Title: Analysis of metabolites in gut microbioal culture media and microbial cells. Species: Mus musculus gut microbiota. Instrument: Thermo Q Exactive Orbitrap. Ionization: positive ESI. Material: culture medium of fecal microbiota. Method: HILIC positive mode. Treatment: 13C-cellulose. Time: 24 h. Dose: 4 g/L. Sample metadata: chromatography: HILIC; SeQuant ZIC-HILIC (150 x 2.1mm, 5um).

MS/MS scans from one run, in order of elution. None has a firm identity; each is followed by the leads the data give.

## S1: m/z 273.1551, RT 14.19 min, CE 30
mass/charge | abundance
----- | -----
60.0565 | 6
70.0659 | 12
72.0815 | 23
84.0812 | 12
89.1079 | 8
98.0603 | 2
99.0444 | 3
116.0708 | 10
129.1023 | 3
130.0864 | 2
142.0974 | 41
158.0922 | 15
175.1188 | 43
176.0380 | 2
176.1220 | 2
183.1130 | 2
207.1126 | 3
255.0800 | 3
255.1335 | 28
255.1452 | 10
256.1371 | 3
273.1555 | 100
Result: Mass differences fit H2O to 255.1452. By mass alone: 158.0922 C6H12N3O2+, 142.0974 C6H12N3O+, 116.0708 C5H10NO2+, 89.1079 C4H13N2+, 84.0812 C5H10N+, 72.0815 C4H10N+, 70.0659 C4H8N+. Often a marker: 84.0812 (lysine or pipecolate immonium), 70.0659 (proline immonium); isomers are possible. No formula scored well. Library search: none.

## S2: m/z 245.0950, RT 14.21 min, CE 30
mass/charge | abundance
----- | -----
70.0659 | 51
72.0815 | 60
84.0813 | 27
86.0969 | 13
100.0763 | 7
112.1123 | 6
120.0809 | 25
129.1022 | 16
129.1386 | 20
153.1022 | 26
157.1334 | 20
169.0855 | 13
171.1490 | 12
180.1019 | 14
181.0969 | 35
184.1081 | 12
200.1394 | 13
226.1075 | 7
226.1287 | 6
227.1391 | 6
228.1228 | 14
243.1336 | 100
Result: Ion formula probably C10H17N2O3S+. This spectrum alone may not be enough to confirm it.
Chance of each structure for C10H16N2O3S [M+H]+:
CSCCC1NC(=O)C2CC(O)CN2C1=O: 0.27
CSCCC1N=C(O)C2CCC(O)N2C1=O (in silico): 0.04
not listed: 0.69
Annotated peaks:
70.0659 C4H8N+
72.0815 C4H10N+
84.0813 C5H10N+
86.0969 C5H12N+
100.0763 C5H10NO+
112.1123 C7H14N+
120.0809 C8H10N+
129.1022 C6H13N2O+
129.1386 C7H17N2+
153.1022 C8H13N2O+ (loss of C2H4O2S)
157.1334 C8H17N2O+ (loss of C2O2S)
169.0855 C9H13O3+ (loss of CH4N2S)
180.1019 C10H14NO2+ (loss of H3NOS)
181.0969 C9H13N2O2+ (loss of CH4OS)

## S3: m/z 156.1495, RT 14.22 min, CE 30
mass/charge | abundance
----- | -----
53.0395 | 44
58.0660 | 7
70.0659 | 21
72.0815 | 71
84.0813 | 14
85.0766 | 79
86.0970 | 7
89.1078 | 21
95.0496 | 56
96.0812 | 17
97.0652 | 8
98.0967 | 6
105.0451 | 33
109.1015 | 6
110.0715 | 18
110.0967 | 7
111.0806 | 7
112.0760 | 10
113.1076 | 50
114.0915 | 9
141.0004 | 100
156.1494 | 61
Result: Ion formula probably C8H18N3+.
Annotated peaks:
53.0395 C4H5+
58.0660 C3H8N+ (loss of C5H10N2)
70.0659 C4H8N+ (loss of C4H10N2)
72.0815 C4H10N+ (loss of C4H8N2)
84.0813 C5H10N+ (loss of C3H8N2)
85.0766 C4H9N2+ (loss of C4H9N)
86.0970 C5H12N+ (loss of C3H6N2)
89.1078 C4H13N2+ (loss of C4H5N)
96.0812 C6H10N+ (loss of C2H8N2)
98.0967 C6H12N+ (loss of C2H6N2)
110.0967 C7H12N+ (loss of CH6N2)
113.1076 C6H13N2+ (loss of C2H5N)
156.1494 C8H18N3+ precursor

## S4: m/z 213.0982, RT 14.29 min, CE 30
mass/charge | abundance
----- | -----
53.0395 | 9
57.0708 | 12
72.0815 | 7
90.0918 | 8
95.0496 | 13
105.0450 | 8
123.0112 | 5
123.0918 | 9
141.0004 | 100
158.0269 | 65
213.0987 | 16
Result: Ion formula probably C7H18NO4S+. What was isolated is the M+1 isotope of that ion. The spectrum may be mixed.

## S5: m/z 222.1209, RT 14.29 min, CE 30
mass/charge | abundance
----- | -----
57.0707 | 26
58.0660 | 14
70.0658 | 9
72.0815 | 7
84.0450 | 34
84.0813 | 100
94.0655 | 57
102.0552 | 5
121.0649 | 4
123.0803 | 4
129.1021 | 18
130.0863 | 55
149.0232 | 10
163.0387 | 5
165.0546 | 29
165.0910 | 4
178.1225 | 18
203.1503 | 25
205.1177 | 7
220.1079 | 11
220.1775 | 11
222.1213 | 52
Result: By mass alone: 94.0655 C6H8N+, 84.0813 C5H10N+, 84.0450 C4H6NO+, 72.0815 C4H10N+, 70.0658 C4H8N+, 58.0660 C3H8N+, 57.0707 C4H9+. Often a marker: 84.0813 (lysine or pipecolate immonium), 84.0450 (glutamate or glutamine fragment); isomers are possible. No formula scored well. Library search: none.

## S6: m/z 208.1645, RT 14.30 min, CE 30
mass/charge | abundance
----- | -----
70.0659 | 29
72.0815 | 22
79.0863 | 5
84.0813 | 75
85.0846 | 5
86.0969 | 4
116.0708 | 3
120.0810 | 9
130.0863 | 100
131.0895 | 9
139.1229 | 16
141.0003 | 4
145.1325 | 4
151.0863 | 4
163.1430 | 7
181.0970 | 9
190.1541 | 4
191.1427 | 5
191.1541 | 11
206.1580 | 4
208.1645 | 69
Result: Tentative formulas, best first: C8H22N3O3+, score 0.64. The first would be C8H21N3O3 as [M+H]+. If C8H22N3O3+: fragment formulas: 130.0863 C6H12NO2+, 86.0969 C5H12N+, 84.0813 C5H10N+, 72.0815 C4H10N+, 70.0659 C4H8N+. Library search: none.

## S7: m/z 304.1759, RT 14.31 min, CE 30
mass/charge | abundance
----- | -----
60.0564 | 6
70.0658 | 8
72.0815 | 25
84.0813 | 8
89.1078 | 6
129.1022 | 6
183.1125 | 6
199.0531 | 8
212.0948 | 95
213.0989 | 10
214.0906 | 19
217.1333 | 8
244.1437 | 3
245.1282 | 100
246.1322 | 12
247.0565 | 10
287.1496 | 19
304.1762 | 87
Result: Mass differences fit NH3 to 287.1496. By mass alone: 89.1078 C4H13N2+, 84.0813 C5H10N+, 72.0815 C4H10N+, 70.0658 C4H8N+. Tentative formulas, best first: C15H22N5O2+, score 0.13. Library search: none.

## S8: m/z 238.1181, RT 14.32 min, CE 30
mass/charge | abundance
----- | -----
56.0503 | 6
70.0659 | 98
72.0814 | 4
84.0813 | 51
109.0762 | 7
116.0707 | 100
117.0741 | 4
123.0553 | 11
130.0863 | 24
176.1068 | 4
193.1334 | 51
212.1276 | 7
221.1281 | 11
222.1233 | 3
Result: By mass alone: 116.0707 C5H10NO2+, 109.0762 C6H9N2+, 84.0813 C5H10N+, 70.0659 C4H8N+, 56.0503 C3H6N+. Often a marker: 84.0813 (lysine or pipecolate immonium), 70.0659 (proline immonium); isomers are possible. No formula scored well. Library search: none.

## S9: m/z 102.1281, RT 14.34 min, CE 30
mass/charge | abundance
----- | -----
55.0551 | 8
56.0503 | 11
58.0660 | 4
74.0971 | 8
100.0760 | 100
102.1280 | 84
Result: Ion formula probably C6H16N+.

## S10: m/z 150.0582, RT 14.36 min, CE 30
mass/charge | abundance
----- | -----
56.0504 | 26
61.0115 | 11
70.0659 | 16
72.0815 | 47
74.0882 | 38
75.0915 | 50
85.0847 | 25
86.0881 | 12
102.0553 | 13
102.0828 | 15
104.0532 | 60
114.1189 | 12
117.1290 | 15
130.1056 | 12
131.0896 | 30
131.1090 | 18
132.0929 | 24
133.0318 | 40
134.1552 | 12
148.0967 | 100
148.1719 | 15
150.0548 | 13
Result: The ion is C5H12NO2S+.

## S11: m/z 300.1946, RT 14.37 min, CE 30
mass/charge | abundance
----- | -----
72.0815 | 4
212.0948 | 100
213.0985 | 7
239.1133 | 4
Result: No formula scored well. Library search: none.

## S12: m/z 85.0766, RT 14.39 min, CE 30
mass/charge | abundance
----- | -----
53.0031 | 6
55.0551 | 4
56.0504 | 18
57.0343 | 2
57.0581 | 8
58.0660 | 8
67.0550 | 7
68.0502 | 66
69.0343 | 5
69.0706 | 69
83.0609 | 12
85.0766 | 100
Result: Ion formula probably C4H9N2+.
Annotated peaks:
56.0504 C3H6N+ (loss of CH3N)
58.0660 C3H8N+ (loss of HCN)
68.0502 C4H6N+ (loss of NH3)
85.0766 C4H9N2+ precursor

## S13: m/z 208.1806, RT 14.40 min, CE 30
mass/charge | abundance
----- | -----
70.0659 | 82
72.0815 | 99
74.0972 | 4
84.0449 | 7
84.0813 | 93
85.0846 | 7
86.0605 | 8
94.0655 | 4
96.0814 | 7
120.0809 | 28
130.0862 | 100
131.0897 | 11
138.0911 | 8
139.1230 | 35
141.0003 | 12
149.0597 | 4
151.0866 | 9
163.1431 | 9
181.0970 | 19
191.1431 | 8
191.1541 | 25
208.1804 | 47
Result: Ion formula probably C12H22N3+. This spectrum alone may not be enough to confirm it.
Annotated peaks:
70.0659 C4H8N+
72.0815 C4H10N+
84.0813 C5H10N+
94.0655 C6H8N+
96.0814 C6H10N+
120.0809 C8H10N+ (loss of C4H12N2)
139.1230 C8H15N2+ (loss of C4H7N)
191.1541 C12H19N2+ (loss of NH3)
208.1804 C12H22N3+ precursor

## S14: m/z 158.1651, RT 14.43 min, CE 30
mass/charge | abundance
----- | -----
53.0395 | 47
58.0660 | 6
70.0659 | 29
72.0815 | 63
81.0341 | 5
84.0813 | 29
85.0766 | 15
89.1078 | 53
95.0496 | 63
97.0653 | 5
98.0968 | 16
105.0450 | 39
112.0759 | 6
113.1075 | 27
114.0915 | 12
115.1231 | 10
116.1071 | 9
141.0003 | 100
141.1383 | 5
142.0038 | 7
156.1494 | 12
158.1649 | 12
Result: The ion is C8H20N3+. The spectrum may be mixed.
Annotated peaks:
53.0395 C4H5+
58.0660 C3H8N+
70.0659 C4H8N+ (loss of C4H12N2)
72.0815 C4H10N+ (loss of C4H10N2)
84.0813 C5H10N+ (loss of C3H10N2)
85.0766 C4H9N2+ (loss of C4H11N)
89.1078 C4H13N2+ (loss of C4H7N)
98.0968 C6H12N+ (loss of C2H8N2)
113.1075 C6H13N2+ (loss of C2H7N)
115.1231 C6H15N2+ (loss of C2H5N)
141.1383 C8H17N2+ (loss of NH3)
158.1649 C8H20N3+ precursor

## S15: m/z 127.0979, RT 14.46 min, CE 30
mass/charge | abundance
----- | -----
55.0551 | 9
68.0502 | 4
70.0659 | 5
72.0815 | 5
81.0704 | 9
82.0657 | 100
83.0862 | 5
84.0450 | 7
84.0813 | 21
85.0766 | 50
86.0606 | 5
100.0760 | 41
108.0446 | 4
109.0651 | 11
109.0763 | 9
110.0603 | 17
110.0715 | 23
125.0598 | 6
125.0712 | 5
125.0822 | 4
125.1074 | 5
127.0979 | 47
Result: The ion is C5H11N4+.

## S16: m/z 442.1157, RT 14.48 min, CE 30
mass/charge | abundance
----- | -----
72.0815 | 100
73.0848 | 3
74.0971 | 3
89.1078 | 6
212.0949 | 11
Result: By mass alone: 89.1078 C4H13N2+, 72.0815 C4H10N+. No formula scored well. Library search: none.

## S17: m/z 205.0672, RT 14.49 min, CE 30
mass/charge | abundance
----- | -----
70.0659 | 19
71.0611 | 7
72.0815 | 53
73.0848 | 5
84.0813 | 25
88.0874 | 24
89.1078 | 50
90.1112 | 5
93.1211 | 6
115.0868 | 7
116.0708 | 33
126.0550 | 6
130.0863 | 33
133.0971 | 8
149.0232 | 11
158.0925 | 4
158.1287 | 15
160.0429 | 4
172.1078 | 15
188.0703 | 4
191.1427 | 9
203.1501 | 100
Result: No formula scored well. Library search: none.

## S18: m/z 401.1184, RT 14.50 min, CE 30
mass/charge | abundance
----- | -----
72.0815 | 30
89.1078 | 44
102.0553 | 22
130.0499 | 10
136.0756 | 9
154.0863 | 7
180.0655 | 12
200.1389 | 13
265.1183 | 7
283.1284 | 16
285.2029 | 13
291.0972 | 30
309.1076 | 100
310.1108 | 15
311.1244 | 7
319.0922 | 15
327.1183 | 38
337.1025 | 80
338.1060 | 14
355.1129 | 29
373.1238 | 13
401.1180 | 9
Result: Mass differences fit CO to 373.1238, CH2O2 to 355.1129, CH2O2 + H2O to 337.1025, C2H2O3 to 327.1183. Tentative formulas, best first: C16H21N2O10+, score 0.83; C14H22N2NaO10+, score 0.09. The first would be C16H20N2O10 as [M+H]+. If C16H21N2O10+: fragment formulas: 373.1238 C15H21N2O9+, 355.1129 C15H19N2O8+, 337.1025 C15H17N2O7+, 327.1183 C14H19N2O7+, 319.0922 C15H15N2O6+, 311.1244 C14H19N2O6+, 309.1076 C14H17N2O6+, 291.0972 C14H15N2O5+, 283.1284 C13H19N2O5+, 265.1183 C13H17N2O4+, 180.0655 C9H10NO3+, 154.0863 C8H12NO2+, 136.0756 C8H10NO+, 130.0499 C5H8NO3+, 102.0553 C4H8NO2+, 89.1078 C4H13N2+, 72.0815 C4H10N+. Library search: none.

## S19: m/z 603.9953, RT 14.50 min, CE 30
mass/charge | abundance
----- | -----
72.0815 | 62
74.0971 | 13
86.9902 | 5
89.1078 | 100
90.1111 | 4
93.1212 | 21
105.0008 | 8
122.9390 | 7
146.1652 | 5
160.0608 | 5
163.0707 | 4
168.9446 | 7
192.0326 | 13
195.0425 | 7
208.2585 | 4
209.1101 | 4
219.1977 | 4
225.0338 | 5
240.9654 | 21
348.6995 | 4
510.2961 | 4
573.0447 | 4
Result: By mass alone: 89.1078 C4H13N2+, 74.0971 C4H12N+, 72.0815 C4H10N+. No formula scored well. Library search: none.

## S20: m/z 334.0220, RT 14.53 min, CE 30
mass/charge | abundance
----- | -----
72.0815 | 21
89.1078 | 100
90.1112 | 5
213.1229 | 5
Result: By mass alone: 89.1078 C4H13N2+, 72.0815 C4H10N+. No formula scored well. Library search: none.

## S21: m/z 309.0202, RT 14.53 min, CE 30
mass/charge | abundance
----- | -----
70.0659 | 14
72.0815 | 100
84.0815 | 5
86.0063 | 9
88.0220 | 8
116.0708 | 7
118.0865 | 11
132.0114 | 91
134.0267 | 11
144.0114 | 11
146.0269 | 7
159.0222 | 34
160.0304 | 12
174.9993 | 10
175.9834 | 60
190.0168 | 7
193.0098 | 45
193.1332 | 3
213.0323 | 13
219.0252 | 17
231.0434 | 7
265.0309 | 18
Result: Ion C9H13N2O6S2+, likely [M+H]+ of C9H12N2O6S2; structure open.
Annotated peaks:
70.0659 C4H8N+
72.0815 C4H10N+
84.0815 C5H10N+
86.0063 C3H4NS+
88.0220 C3H6NS+
116.0708 C5H10NO2+
132.0114 C4H6NO2S+
134.0267 C4H8NO2S+
144.0114 C5H6NO2S+
146.0269 C5H8NO2S+
159.0222 C5H7N2O2S+
175.9834 C5H6NO2S2+
190.0168 C6H8NO4S+
193.0098 C5H9N2O2S2+
213.0323 C8H9N2O3S+ (loss of CH4O3S)
219.0252 C7H11N2O2S2+ (loss of C2H2O4)
231.0434 C8H11N2O4S+ (loss of CH2O2S)
265.0309 C8H13N2O4S2+ (loss of CO2)

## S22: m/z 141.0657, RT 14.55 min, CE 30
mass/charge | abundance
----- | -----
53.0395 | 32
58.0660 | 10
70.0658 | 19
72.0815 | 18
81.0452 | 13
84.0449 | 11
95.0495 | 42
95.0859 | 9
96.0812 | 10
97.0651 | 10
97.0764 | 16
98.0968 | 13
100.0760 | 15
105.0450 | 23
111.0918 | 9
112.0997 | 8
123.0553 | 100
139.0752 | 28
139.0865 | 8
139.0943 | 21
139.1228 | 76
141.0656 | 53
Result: Ion C6H9N2O2+, likely [M+H]+ of C6H8N2O2; structure open. The spectrum may be mixed.
